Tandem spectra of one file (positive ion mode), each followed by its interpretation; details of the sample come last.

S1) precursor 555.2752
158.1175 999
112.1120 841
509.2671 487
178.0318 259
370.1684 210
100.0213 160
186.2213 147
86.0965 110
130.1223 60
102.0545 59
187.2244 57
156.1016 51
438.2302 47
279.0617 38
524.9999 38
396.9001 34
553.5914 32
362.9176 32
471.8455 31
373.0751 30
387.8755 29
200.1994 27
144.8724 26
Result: Fragments with one fitting formula: 158.1175 C8H16NO2+, 112.1120 C7H14N+, 102.0545 C4H8NO2+, 86.0965 C5H12N+. Tentative formulas, best first: C27H43N2O8S+ (81% of fragment height). It comes off at 4.4 min.

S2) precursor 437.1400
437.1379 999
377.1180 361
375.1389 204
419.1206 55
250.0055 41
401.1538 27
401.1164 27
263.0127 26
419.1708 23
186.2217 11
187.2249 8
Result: Mass differences fit C2H4O2 to 377.1180. Tentative formulas, best first: C25H22FO6+ (68% of fragment height); C16H25N2O12+ (61% of fragment height). It comes off at 4.4 min.

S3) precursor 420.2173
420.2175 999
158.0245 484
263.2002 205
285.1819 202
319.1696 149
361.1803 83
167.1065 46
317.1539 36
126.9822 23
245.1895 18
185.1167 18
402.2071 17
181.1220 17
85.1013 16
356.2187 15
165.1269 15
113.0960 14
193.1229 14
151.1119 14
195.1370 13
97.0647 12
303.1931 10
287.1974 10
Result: Tentative formulas, best first: C21H35NNaO4S+ (100% of fragment height). It comes off at 4.4 min.

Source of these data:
Sample origin: Pseudomonas
Mass spectrometer: Q Exactive
Sample metadata: fraction: 12
Study: Fractions Pseudomonas
Keywords: Bioactivity guided fractionation
MassIVE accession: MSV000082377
